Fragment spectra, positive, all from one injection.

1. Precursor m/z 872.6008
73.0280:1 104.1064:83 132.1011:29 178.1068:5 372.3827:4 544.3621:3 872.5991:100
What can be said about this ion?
Ion formula probably C54H82NO8+. Eluted at 1222 s.
Peak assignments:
  104.1064 C5H14NO+
  132.1011 C6H14NO2+
  178.1068 C7H16NO4+
  372.3827 C23H50NO2+
  872.5991 C54H82NO8+ precursor

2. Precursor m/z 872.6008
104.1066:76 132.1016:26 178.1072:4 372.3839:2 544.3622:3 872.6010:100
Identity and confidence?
Ion formula probably C54H82NO8+. Eluted at 1224 s.
Peak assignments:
  104.1066 C5H14NO+
  132.1016 C6H14NO2+
  178.1072 C7H16NO4+
  544.3622 C32H50NO6+
  872.6010 C54H82NO8+ precursor

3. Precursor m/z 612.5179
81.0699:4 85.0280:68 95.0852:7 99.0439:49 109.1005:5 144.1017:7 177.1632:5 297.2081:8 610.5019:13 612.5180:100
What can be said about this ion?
Formula candidates: C36H70NO6+ 0.84. Under C36H70NO6+: fragments: 177.1632 C13H21+, 109.1005 C8H13+, 99.0439 C5H7O2+, 95.0852 C7H11+, 85.0280 C4H5O2+, 81.0699 C6H9+. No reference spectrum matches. Eluted at 1224 s.

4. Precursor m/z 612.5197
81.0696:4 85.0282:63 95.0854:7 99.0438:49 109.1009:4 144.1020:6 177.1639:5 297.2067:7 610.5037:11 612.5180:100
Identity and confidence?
Formula candidates: C36H70NO6+ 0.76. Under C36H70NO6+: fragment formulas: 297.2067 C17H29O4+, 177.1639 C13H21+, 109.1009 C8H13+, 99.0438 C5H7O2+, 95.0854 C7H11+, 85.0282 C4H5O2+, 81.0696 C6H9+. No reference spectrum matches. Eluted at 1225 s.

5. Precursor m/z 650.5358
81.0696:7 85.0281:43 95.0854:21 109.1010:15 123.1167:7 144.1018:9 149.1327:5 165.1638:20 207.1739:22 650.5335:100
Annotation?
By mass alone: 165.1638 C12H21+, 149.1327 C11H17+, 123.1167 C9H15+, 109.1010 C8H13+, 95.0854 C7H11+, 85.0281 C4H5O2+, 81.0696 C6H9+. Formula candidates: C39H72NO6+ 0.49. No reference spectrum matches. Eluted at 1226 s.

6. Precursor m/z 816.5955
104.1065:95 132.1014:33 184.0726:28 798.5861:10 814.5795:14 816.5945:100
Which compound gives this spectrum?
Ion formula probably C48H82NO9+. Another ion of the same compound would help confirm this. (p = 0.74). Eluted at 1227 s.
Peak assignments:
  104.1065 C5H14NO+
  132.1014 C6H14NO2+
  184.0726 C9H12O4+•
  798.5861 C48H80NO8+ (loss of H2O)
  816.5945 C48H82NO9+ precursor

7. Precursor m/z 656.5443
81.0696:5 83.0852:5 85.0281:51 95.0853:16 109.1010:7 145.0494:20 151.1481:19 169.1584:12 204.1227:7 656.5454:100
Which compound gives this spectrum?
By mass alone: 151.1481 C11H19+, 109.1010 C8H13+, 95.0853 C7H11+, 85.0281 C4H5O2+, 83.0852 C6H11+, 81.0696 C6H9+. Formula: undetermined. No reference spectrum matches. Eluted at 1231 s.

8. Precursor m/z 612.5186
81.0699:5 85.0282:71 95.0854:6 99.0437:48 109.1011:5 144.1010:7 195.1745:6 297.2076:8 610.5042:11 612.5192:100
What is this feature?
Formula candidates: C36H70NO6+ 0.84. Under C36H70NO6+: peaks explained: 195.1745 C13H23O+, 109.1011 C8H13+, 99.0437 C5H7O2+, 95.0854 C7H11+, 85.0282 C4H5O2+, 81.0699 C6H9+. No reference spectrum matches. Eluted at 1231 s.

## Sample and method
Organism or sample type: Orbicella faveolata
Mass spectrometer: impact II
Preparation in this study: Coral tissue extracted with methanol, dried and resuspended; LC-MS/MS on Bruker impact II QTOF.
Time: Fall
Health: healthy (SCTLD absent)
Material: coral tissue extract
Treatment: epoxy
Setting: ECA
Data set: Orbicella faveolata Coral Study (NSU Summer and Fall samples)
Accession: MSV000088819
